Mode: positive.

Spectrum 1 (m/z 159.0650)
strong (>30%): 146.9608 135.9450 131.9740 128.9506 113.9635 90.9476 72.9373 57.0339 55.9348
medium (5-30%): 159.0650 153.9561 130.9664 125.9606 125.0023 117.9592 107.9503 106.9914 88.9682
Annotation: Best ion formula, uncertain: C7H11O4+. A better scan would help confirm this. Some main peaks are unassigned, so the spectrum may be mixed. Observed at 3 s.

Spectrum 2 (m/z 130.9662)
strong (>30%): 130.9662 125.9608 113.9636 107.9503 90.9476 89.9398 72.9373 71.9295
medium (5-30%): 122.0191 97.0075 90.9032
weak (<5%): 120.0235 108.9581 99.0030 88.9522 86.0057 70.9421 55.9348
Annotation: Reads as inorganic or metal-containing ion. Observed at 3 s.

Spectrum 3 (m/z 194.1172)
strong (>30%): 194.1173 [C11H16NO2+ (precursor)] 135.0438 [C8H7O2+]
medium (5-30%): 58.0655 [C3H8N+]
weak (<5%): 136.0473 107.0489 [C7H7O+] 84.9597 67.9669
Annotation: [M]+ of C11H16NO2; best candidate, uncertain: (4-carboxyphenyl)methyl-trimethylazanium, C[N+](C)(C)Cc1ccc(C(=O)O)cc1. Observed at 3 s.
Chance of each structure for C11H16NO2 [M]+: (4-carboxyphenyl)methyl-trimethylazanium, C[N+](C)(C)Cc1ccc(C(=O)O)cc1, p=0.58; (3-carboxyphenyl)methyl-trimethylazanium, C[N+](C)(C)Cc1cccc(C(=O)O)c1, p=0.06; other, p=0.36

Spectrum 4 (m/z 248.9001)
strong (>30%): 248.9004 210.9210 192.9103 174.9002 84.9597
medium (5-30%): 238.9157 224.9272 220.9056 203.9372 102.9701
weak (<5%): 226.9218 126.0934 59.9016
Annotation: Reads as inorganic or metal-containing ion. Observed at 3 s.

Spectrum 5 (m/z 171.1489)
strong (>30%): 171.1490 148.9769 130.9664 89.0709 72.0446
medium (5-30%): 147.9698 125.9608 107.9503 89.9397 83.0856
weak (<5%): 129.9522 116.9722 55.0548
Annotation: Best ion formula, uncertain: C9H19N2O+. Observed at 4 s.

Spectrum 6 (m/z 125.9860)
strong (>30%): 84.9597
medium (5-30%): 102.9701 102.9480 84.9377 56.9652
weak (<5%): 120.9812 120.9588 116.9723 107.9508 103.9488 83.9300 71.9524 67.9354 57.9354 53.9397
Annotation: Reads as inorganic or metal-containing ion. Observed at 5 s.

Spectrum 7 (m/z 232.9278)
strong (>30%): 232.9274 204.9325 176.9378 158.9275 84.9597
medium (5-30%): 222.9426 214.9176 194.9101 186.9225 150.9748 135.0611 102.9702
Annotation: Reads as inorganic or metal-containing ion. Observed at 6 s.

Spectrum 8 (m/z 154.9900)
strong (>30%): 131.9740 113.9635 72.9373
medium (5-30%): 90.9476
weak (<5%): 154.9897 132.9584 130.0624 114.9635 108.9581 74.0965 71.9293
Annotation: Reads as inorganic or metal-containing ion. Observed at 6 s.

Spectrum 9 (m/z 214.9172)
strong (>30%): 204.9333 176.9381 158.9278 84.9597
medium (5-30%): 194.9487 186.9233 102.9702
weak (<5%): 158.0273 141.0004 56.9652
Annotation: Reads as inorganic or metal-containing ion. Observed at 7 s.

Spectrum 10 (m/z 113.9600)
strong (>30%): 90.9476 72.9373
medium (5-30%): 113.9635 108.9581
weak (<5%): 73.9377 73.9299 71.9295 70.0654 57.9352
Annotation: Reads as inorganic or metal-containing ion. Observed at 13 s.

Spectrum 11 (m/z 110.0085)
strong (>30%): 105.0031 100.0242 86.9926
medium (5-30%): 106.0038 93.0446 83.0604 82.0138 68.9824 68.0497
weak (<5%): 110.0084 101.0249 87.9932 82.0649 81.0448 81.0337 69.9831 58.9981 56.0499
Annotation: Reads as magnesium adduct ion (MgC3H4NO2+). Observed at 13 s.

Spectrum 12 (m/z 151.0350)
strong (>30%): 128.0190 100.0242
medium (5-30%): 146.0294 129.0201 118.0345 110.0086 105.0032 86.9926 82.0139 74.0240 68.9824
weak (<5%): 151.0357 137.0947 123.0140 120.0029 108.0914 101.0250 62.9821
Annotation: Reads as magnesium adduct ion (MgC5H7N2O2+). A better scan would help confirm this. Observed at 13 s.

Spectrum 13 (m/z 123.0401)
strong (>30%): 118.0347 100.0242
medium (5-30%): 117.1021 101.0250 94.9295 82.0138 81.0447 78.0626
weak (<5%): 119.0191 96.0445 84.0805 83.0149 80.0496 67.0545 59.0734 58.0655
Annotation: Reads as magnesium adduct ion (MgC4H7N2O+). Observed at 13 s.

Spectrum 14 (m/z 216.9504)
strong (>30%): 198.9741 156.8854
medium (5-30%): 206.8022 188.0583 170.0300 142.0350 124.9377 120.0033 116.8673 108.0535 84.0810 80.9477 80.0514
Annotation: Reads as inorganic or metal-containing ion. A better scan would help confirm this. Observed at 14 s.

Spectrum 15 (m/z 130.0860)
strong (>30%): 84.0807 [C5H10N+] 84.0444 [C4H6NO+]
medium (5-30%): 130.0860 [C6H12NO2+ (precursor)]
weak (<5%): 112.1118 102.0547 85.0839 85.0476 85.0283 [C4H5O2+] 56.0499
Annotation: [M+H]+ of C6H11NO2; best candidate, uncertain: Pipecolic acid, O=C(O)C1CCCCN1. Class: Carboxylic acids and derivatives. Observed at 14 s.
Chance of each structure for C6H11NO2 [M+H]+: Pipecolic acid, O=C(O)C1CCCCN1, p=0.70; other, p=0.30

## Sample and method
Organism or sample type: Mus musculus
MS platform: Q Exactive
Preparation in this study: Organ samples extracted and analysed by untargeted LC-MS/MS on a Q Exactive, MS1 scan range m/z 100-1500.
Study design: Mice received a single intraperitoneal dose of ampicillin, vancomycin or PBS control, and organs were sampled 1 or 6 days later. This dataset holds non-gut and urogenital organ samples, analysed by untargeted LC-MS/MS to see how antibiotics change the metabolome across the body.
Sex: female
Material: blood
Dataset: ABX 3D Mouse Plates 22-28
MassIVE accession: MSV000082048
